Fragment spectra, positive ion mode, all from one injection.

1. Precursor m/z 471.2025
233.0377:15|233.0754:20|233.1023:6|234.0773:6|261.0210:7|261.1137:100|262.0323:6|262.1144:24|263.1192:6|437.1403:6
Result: Ion C24H32NaO8+, likely [M+Na]+ of C24H32O8; structure open. Confidence 0.78. It comes off at 141 s.
Assigned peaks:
261.1137 C15H17O4+

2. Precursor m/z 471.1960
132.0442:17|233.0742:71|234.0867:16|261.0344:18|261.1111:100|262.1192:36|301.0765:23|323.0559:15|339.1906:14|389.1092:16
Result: Ion C24H32NaO8+, likely [M+Na]+ of C24H32O8; structure open. This scan alone may not settle the call. Confidence 0.77. It comes off at 146 s.
Assigned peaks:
261.0344 C11H10NaO6+
339.1906 C20H28NaO3+

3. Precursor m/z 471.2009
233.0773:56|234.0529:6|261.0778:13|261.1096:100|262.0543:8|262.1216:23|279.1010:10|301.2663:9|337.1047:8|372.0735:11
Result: Ion C24H32NaO8+, likely [M+Na]+ of C24H32O8; structure open. This scan alone may not settle the call. Confidence 0.75. It comes off at 148 s.
Assigned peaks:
233.0773 C11H14NaO4+
261.0778 C14H13O5+
279.1010 C16H16NaO3+
337.1047 C18H18NaO5+

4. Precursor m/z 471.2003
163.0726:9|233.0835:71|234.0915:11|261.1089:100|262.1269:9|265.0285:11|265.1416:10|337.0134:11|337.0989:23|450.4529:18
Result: Ion C24H32NaO8+, likely [M+Na]+ of C24H32O8; structure open. This scan alone may not settle the call. Confidence 0.74. It comes off at 152 s.
Assigned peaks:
163.0726 C8H12NaO2+
233.0835 C13H13O4+
261.1089 C13H18NaO4+

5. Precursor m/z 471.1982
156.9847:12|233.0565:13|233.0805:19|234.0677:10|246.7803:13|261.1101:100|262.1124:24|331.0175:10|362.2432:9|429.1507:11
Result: Ion C24H32NaO8+, likely [M+Na]+ of C24H32O8; structure open. This scan alone may not settle the call. Confidence 0.74. It comes off at 153 s.
Assigned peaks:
233.0565 C14H10NaO2+
429.1507 C21H26NaO8+

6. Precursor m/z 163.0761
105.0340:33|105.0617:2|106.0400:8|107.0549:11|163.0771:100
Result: Ion C10H11O2+, likely [M+H]+ of C10H10O2; structure open. Confidence 0.81. It comes off at 154 s.
Assigned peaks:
105.0340 C7H5O+
163.0771 C10H11O2+ (precursor)
Structure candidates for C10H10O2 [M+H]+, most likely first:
0.36 Benzoylacetone, CC(=O)CC(=O)c1ccccc1
0.07 Allyl benzoate, C=CCOC(=O)c1ccccc1
0.04 5-ethoxy-2-benzofuran, CCOc1ccc2cocc2c1
0.53 none of these

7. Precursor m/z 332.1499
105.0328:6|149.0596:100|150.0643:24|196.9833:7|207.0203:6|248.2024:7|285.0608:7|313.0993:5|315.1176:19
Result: Ion C18H22NO5+, likely [M+NH4]+ of C18H18O5; structure open. This scan alone may not settle the call. Confidence 0.71. It comes off at 155 s.
Assigned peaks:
105.0328 C7H5O+
149.0596 C9H9O2+
Structure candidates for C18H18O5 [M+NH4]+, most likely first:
0.32 Diethylene glycol dibenzoate, O=C(OCCOCCOC(=O)c1ccccc1)c1ccccc1
0.68 none of these

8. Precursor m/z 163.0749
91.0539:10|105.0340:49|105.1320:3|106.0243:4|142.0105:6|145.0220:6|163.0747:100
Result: Ion C10H11O2+, likely [M+H]+ of C10H10O2; structure open. Confidence 0.80. It comes off at 156 s.
Assigned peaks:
91.0539 C7H7+
105.0340 C7H5O+
163.0747 C10H11O2+ (precursor)
Structure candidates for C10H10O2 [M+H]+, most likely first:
0.18 Benzoylacetone, CC(=O)CC(=O)c1ccccc1
0.14 Allyl benzoate, C=CCOC(=O)c1ccccc1
0.13 6-(furan-2-yl)hex-5-yn-2-one, CC(=O)CCC#Cc1ccco1
0.12 3-methyl-2,4-benzodioxepine, CC1OC=c2ccccc2=CO1
0.06 1-(7-methoxycyclohepta-1,3,4,6-tetraen-1-yl)ethanone, COC1=CC=C=CC=C1C(C)=O
0.37 none of these

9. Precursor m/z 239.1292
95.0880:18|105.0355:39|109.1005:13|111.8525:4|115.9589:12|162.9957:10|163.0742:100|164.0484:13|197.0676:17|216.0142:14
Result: Ion C13H19O4+, likely [M+H]+ of C13H18O4; structure open. This scan alone may not settle the call. Confidence 0.88. It comes off at 156 s.
Assigned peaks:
109.1005 C8H13+
163.0742 C10H11O2+

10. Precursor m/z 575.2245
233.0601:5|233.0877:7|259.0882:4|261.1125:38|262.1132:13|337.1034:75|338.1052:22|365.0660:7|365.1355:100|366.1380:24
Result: Ion C31H36NaO9+, likely [M+Na]+ of C31H36O9; structure open. Confidence 0.78. It comes off at 157 s.
Assigned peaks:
233.0601 C16H9O2+
337.1034 C18H18NaO5+

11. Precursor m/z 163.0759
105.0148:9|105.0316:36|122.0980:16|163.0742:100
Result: Best ion formula, uncertain: C10H11O2+. It comes off at 157 s.

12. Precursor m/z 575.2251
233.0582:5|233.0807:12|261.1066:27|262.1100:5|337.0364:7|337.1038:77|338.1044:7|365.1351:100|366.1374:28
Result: Ion C31H36NaO9+, likely [M+Na]+ of C31H36O9; structure open. Confidence 0.78. It comes off at 159 s.

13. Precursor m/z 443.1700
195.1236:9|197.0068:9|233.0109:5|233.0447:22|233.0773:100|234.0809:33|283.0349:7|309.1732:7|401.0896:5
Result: Best ion formula, uncertain: C22H28NaO8+. This scan alone may not settle the call. Confidence 0.66. It comes off at 161 s.
Assigned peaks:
195.1236 C8H19O5+
233.0773 C11H14NaO4+
309.1732 C17H25O5+

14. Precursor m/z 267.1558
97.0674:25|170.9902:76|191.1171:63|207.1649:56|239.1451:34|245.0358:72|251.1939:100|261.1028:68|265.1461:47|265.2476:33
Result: The ion is C13H24NaO4+. This scan alone may not settle the call. Much of the strong signal is not assigned to this ion. It comes off at 164 s.

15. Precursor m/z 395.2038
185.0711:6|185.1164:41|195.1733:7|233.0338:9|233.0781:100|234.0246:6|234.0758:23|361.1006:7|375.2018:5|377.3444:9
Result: Ion C19H32NaO7+, likely [M+Na]+ of C19H32O7; structure open. This ion alone may not settle the call. Confidence 0.71. It comes off at 180 s.
Assigned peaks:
233.0781 C11H14NaO4+

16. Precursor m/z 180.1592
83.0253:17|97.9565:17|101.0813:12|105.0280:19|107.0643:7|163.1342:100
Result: Best ion formula, uncertain: C8H22NO3+. Confidence 0.80. It comes off at 181 s.
Assigned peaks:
163.1342 C8H19O3+

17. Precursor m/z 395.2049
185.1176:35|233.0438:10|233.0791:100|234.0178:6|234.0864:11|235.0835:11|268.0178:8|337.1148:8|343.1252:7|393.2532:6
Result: Ion C19H32NaO7+, likely [M+Na]+ of C19H32O7; structure open. This ion alone may not settle the call. Confidence 0.75. It comes off at 182 s.
Assigned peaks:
185.1176 C10H17O3+
233.0791 C11H14NaO4+

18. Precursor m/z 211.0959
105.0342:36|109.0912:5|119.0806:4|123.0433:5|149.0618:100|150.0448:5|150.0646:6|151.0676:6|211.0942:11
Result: The ion is C11H15O4+. This scan alone may not settle the call. Much of the strong signal is not assigned to this ion. It comes off at 186 s.

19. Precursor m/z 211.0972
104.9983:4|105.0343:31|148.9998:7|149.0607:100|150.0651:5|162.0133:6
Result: [M+H]+ of C11H14O4, probably 2-(2-Hydroxyethoxy)ethyl benzoate, O=C(OCCOCCO)c1ccccc1. Confidence 0.75. It comes off at 188 s.
Assigned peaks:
105.0343 C7H5O+ benzoyl
149.0607 C9H9O2+
Structure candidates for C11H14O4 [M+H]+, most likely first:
0.75 2-(2-Hydroxyethoxy)ethyl benzoate, O=C(OCCOCCO)c1ccccc1
0.25 none of these

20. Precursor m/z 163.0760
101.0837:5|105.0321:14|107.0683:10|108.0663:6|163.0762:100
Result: Best ion formula, uncertain: C10H11O2+. It comes off at 189 s.

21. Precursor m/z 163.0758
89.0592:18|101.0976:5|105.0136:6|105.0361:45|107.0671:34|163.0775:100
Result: By mass alone: 101.0976 C6H13O+. No confident formula. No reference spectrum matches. It comes off at 190 s.

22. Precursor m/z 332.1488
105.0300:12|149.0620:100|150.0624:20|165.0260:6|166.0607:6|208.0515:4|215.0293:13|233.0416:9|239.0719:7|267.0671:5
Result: Best ion formula, uncertain: C18H22NO5+. This scan alone may not settle the call. Much of the strong signal is not assigned to this ion. It comes off at 190 s.

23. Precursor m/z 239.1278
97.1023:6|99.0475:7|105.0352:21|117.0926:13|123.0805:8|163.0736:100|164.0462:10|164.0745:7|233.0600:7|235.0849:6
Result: The ion is C13H19O4+. This scan alone may not settle the call. Much of the strong signal is not assigned to this ion. It comes off at 191 s.

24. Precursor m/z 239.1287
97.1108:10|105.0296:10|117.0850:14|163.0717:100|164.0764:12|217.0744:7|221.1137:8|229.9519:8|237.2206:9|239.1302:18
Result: The ion is C13H19O4+. This scan alone may not settle the call. Much of the strong signal is not assigned to this ion. It comes off at 192 s.

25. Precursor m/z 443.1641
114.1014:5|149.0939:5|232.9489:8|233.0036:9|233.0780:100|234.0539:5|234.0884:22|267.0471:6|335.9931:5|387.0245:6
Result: Best ion formula, uncertain: C22H28NaO8+. This scan alone may not settle the call. Confidence 0.66. It comes off at 194 s.
Assigned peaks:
149.0939 C8H14NaO+
233.0036 C9H6NaO6+
233.0780 C11H14NaO4+

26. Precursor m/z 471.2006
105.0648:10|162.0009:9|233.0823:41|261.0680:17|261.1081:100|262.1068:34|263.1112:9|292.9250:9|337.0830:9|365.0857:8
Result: Ion C24H32NaO8+, likely [M+Na]+ of C24H32O8; structure open. Confidence 0.78. It comes off at 196 s.
Assigned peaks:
233.0823 C13H13O4+
261.1081 C13H18NaO4+

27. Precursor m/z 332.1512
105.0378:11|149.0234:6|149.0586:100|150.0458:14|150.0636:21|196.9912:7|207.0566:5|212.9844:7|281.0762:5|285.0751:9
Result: The ion is C18H22NO5+. This scan alone may not settle the call. Confidence 0.91. It comes off at 198 s.
Assigned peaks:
149.0234 C8H5O3+
149.0586 C9H9O2+

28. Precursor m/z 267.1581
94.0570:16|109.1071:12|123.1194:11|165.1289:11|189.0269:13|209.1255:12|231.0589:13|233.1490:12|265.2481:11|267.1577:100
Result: Best ion formula, uncertain: C15H23O4+. This scan alone may not settle the call. It comes off at 200 s.

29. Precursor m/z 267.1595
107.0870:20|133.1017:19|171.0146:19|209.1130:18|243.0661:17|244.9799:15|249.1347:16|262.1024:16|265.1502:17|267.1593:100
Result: Best ion formula, uncertain: C15H23O4+. This scan alone may not settle the call. It comes off at 201 s.

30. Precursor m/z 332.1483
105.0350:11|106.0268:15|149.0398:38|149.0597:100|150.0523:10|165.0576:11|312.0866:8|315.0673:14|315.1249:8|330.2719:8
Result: [M+NH4]+ of C18H18O5, probably Diethylene glycol dibenzoate, O=C(OCCOCCOC(=O)c1ccccc1)c1ccccc1. Confidence 0.81. It comes off at 203 s.
Assigned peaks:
105.0350 C7H5O+ benzoyl
149.0597 C9H9O2+
315.1249 C18H19O5+
Structure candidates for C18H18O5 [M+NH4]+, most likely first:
0.81 Diethylene glycol dibenzoate, O=C(OCCOCCOC(=O)c1ccccc1)c1ccccc1
0.19 none of these

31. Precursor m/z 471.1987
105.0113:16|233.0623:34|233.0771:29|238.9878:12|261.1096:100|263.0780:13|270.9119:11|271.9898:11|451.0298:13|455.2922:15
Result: Ion C24H32NaO8+, likely [M+Na]+ of C24H32O8; structure open. This scan alone may not settle the call. Confidence 0.77. It comes off at 203 s.
Assigned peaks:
233.0771 C11H14NaO4+
263.0780 C10H15O8+

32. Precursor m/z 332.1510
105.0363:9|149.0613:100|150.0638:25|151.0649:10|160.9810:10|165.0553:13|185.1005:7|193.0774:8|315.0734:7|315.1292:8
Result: Best ion formula, uncertain: C18H22NO5+. This scan alone may not settle the call. Confidence 0.77. It comes off at 204 s.
Assigned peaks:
149.0613 C9H9O2+
165.0553 C9H9O3+

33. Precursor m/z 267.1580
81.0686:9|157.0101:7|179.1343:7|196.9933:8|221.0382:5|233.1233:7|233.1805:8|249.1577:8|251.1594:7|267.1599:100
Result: Best ion formula, uncertain: C15H23O4+. This scan alone may not settle the call. It comes off at 205 s.

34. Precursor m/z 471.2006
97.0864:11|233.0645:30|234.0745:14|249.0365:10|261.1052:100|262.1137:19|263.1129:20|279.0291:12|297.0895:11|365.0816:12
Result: Best ion formula, uncertain: C24H32NaO8+. This scan alone may not settle the call. Much of the strong signal is not assigned to this ion. It comes off at 214 s.

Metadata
Mass spectrometer: maXis
Method: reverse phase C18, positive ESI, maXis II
Run type: blank
Dataset: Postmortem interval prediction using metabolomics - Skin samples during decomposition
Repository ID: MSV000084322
